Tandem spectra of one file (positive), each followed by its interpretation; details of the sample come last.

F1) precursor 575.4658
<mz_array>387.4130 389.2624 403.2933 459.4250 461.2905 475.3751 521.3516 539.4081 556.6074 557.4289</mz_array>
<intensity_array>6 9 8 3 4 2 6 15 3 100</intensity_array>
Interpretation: The ion is C36H63O5+. A better scan would help confirm this. Much of the strong signal is not assigned to this ion. It comes off at 8.9 min.

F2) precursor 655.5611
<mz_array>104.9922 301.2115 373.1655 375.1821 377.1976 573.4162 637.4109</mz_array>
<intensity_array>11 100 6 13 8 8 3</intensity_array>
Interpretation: Tentative composition C38H75N2O6+. A better scan would help confirm this. Confidence 0.73. It comes off at 8.9 min.

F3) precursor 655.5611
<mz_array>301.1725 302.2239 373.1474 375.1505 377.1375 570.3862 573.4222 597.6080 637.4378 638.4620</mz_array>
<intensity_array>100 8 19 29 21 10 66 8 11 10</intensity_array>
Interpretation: Tentative composition C38H75N2O6+. A better scan would help confirm this. It comes off at 8.9 min.

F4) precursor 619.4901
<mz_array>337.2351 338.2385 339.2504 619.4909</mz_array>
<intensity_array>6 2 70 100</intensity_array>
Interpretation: Tentative composition C36H68NaO6+. A better scan would help confirm this. Confidence 0.82. It comes off at 9.0 min.

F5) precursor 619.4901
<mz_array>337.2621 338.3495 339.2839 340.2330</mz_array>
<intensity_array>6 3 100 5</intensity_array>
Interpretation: Tentative composition C36H68NaO6+. A better scan would help confirm this. It comes off at 9.0 min.

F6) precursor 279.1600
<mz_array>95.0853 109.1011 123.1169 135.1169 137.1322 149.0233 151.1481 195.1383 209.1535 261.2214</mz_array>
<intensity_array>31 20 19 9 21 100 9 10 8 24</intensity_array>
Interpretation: Peaks explained: 149.0233 C8H5O3+, 95.0853 C7H11+. Likely formula C16H22O4 ([M+H]+, ion C16H23O4+). Likely class: Benzene and substituted derivatives. Confidence 0.97. It comes off at 9.0 min.
Candidates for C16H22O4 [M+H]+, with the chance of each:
Dibutyl phthalate, CCCCOC(=O)c1ccccc1C(=O)OCCCC, p=30%
Diisobutyl phthalate, CC(C)COC(=O)c1ccccc1C(=O)OCC(C)C, p=10%
MEHP, CCCCC(CC)COC(=O)c1ccccc1C(=O)O, p=4%
not listed, p=56%

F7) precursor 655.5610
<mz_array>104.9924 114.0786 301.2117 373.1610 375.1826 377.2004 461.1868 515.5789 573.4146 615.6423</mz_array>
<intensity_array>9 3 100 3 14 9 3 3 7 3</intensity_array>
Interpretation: Tentative composition C38H75N2O6+. A better scan would help confirm this. Confidence 0.73. It comes off at 9.1 min.

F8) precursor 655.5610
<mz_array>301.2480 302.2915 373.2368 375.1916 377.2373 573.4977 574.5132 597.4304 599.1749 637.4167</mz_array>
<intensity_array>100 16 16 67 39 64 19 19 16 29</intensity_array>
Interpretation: Peaks explained: 573.4977 C36H65N2O3+, 301.2480 C16H33N2O3+. Tentative composition C38H75N2O6+. It comes off at 9.1 min.

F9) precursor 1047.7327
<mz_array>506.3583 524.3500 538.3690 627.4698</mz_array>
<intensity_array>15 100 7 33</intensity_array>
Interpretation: The ion is C52H109N2O14P2+. A better scan would help confirm this. Much of the strong signal is not assigned to this ion. It comes off at 9.2 min.

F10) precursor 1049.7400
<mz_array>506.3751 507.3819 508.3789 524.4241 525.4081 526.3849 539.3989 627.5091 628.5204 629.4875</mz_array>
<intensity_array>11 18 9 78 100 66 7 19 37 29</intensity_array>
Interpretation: Tentative composition C52H109N2O14P2+. What was isolated is the M+2 isotope of that ion. It comes off at 9.2 min.

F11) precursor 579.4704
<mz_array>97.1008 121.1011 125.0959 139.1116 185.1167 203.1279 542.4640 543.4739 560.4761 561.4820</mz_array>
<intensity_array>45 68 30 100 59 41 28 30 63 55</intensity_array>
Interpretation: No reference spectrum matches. No formula scored well. Small ions: 139.1116 C9H15O+, 121.1011 C9H13+, 97.1008 C7H13+. It comes off at 9.3 min.

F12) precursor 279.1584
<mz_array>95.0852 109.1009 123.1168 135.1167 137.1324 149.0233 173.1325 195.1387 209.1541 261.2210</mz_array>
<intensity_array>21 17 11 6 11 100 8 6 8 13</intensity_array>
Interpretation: Fragment formulas: 149.0233 C8H5O3+, 109.1009 C8H13+, 95.0852 C7H11+. Likely formula C16H22O4 ([M+H]+, ion C16H23O4+). Likely class: Benzene and substituted derivatives. Confidence 0.91. It comes off at 9.3 min.
Candidates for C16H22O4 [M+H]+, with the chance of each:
Dibutyl phthalate, CCCCOC(=O)c1ccccc1C(=O)OCCCC, p=30%
Diisobutyl phthalate, CC(C)COC(=O)c1ccccc1C(=O)OCC(C)C, p=7%
MEHP, CCCCC(CC)COC(=O)c1ccccc1C(=O)O, p=5%
not listed, p=58%

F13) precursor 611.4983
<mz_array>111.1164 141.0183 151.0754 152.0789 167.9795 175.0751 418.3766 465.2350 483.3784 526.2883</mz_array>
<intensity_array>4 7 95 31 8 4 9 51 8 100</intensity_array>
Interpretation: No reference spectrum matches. No formula scored well. Small ions: 151.0754 C9H11O2+, 141.0183 C6H5O4+. It comes off at 9.5 min.

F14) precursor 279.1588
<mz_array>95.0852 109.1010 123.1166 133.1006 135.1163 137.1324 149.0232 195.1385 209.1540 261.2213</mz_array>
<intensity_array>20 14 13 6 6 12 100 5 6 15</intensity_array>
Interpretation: Main product ions: 209.1540 C13H21O2+, 149.0232 C8H5O3+, 137.1324 C10H17+, 123.1166 C9H15+, 109.1010 C8H13+, 95.0852 C7H11+. Likely formula C16H22O4 ([M+H]+, ion C16H23O4+). Likely class: Benzene and substituted derivatives. Confidence 0.98. It comes off at 9.5 min.
Candidates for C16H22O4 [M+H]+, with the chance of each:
Dibutyl phthalate, CCCCOC(=O)c1ccccc1C(=O)OCCCC, p=30%
Diisobutyl phthalate, CC(C)COC(=O)c1ccccc1C(=O)OCC(C)C, p=10%
MEHP, CCCCC(CC)COC(=O)c1ccccc1C(=O)O, p=4%
not listed, p=56%

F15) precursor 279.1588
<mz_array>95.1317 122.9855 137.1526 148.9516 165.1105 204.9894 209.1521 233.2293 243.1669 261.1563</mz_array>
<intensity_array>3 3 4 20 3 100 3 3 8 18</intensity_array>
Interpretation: The ion is C16H23O4+. A better scan would help confirm this. Much of the strong signal is not assigned to this ion. It comes off at 9.5 min.

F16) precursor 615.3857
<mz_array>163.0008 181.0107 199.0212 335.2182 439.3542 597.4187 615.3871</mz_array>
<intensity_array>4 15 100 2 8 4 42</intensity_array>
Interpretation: Assigned ions: 439.3542 C28H48NaO2+, 199.0212 C6H8NaO6+, 181.0107 C6H6NaO5+. Tentative composition C34H56NaO8+. Confidence 0.69. It comes off at 9.6 min.

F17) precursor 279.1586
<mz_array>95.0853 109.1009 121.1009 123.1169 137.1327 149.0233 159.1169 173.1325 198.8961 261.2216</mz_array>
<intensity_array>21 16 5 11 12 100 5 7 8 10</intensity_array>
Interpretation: Assigned ions: 149.0233 C8H5O3+, 95.0853 C7H11+. Likely formula C16H22O4 ([M+H]+, ion C16H23O4+). Likely class: Benzene and substituted derivatives. Confidence 0.98. It comes off at 9.6 min.
Candidates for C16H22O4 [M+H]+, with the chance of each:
Dibutyl phthalate, CCCCOC(=O)c1ccccc1C(=O)OCCCC, p=30%
Diisobutyl phthalate, CC(C)COC(=O)c1ccccc1C(=O)OCC(C)C, p=10%
MEHP, CCCCC(CC)COC(=O)c1ccccc1C(=O)O, p=4%
not listed, p=56%

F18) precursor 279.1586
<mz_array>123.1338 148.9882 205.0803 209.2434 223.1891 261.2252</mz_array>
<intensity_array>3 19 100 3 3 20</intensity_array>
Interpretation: The ion is C16H23O4+. A better scan would help confirm this. Much of the strong signal is not assigned to this ion. It comes off at 9.7 min.

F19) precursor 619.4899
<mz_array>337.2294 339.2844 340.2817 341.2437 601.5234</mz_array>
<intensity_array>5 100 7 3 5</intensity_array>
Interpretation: Tentative composition C36H68NaO6+. A better scan would help confirm this. It comes off at 9.7 min.

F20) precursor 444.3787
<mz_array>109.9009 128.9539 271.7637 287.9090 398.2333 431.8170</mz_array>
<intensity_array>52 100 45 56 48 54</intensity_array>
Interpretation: Tentative composition C24H50N3O4+. A better scan would help confirm this. It comes off at 9.8 min.

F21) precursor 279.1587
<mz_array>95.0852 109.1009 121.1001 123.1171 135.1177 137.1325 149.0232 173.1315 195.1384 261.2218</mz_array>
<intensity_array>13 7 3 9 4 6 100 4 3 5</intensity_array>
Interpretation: Fragments: 149.0232 C8H5O3+, 95.0852 C7H11+. Likely formula C16H22O4 ([M+H]+, ion C16H23O4+). Likely class: Benzene and substituted derivatives. Confidence 0.99. It comes off at 9.8 min.
Candidates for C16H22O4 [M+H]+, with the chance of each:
Dibutyl phthalate, CCCCOC(=O)c1ccccc1C(=O)OCCCC, p=30%
Diisobutyl phthalate, CC(C)COC(=O)c1ccccc1C(=O)OCC(C)C, p=10%
MEHP, CCCCC(CC)COC(=O)c1ccccc1C(=O)O, p=4%
not listed, p=56%

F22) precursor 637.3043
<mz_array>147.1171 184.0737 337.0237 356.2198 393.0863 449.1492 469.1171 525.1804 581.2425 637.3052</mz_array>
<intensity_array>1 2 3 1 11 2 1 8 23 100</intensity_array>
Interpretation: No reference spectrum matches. No formula scored well. Mass differences fit C4H8 to 581.2425. Small ions: 147.1171 C11H15+. It comes off at 9.8 min.

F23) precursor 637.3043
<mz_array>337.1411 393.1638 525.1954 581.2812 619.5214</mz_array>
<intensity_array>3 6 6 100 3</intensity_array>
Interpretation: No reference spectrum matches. Ranked ion formulas (unconfirmed): C28H46N4NaO11+ (score 0.09, explains 87%). It comes off at 9.8 min.

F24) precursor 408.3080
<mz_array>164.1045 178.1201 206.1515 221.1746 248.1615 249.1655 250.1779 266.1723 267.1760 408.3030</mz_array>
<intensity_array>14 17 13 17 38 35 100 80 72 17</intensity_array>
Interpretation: Tentative composition C22H43NNaO4+. This ion alone may not settle the call. Confidence 0.73. It comes off at 9.9 min.

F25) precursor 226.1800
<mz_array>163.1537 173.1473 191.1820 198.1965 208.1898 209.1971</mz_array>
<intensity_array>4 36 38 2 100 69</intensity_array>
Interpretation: The ion is C13H24NO2+. A better scan would help confirm this. Much of the strong signal is not assigned to this ion. It comes off at 9.9 min.

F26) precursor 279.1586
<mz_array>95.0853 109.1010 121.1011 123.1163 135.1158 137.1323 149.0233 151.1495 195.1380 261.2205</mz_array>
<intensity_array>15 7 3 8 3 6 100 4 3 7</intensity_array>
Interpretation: Peaks explained: 149.0233 C8H5O3+, 95.0853 C7H11+. Likely formula C16H22O4 ([M+H]+, ion C16H23O4+). Likely class: Benzene and substituted derivatives. Confidence 0.99. It comes off at 10.0 min.
Candidates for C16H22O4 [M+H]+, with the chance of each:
Dibutyl phthalate, CCCCOC(=O)c1ccccc1C(=O)OCCCC, p=30%
Diisobutyl phthalate, CC(C)COC(=O)c1ccccc1C(=O)OCC(C)C, p=10%
MEHP, CCCCC(CC)COC(=O)c1ccccc1C(=O)O, p=4%
not listed, p=56%

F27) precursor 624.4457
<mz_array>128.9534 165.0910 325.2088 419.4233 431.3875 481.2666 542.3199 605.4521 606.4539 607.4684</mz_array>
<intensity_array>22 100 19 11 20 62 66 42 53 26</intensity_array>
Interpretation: The ion is C35H62NO8+. A better scan would help confirm this. It comes off at 10.0 min.

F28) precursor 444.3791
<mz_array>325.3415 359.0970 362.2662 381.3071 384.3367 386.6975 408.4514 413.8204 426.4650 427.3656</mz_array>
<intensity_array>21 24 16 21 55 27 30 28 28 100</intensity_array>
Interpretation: Reads as siloxane background ion. A better scan would help confirm this. Confidence 0.93. It comes off at 10.1 min.

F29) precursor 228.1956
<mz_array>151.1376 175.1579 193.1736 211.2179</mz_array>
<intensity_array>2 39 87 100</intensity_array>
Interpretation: The ion is C13H26NO2+. A better scan would help confirm this. Much of the strong signal is not assigned to this ion. It comes off at 10.1 min.

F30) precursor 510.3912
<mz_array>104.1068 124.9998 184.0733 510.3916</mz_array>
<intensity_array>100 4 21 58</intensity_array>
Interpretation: Fragments: 184.0733 C5H15NO4P+, 104.1068 C5H14NO+. Probably LPC O-18:0, C26H56NO6P, as [M+H]+. Confidence 0.75. It comes off at 10.1 min.

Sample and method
Sample origin: Homo sapiens
Acquired on: LTQ Velos ETD
Study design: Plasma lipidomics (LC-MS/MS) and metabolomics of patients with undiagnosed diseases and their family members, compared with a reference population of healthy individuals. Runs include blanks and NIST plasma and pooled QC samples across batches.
Material: blood plasma
Clinical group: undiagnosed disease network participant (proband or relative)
Method: LC-MS/MS lipidomics, positive mode
Dataset: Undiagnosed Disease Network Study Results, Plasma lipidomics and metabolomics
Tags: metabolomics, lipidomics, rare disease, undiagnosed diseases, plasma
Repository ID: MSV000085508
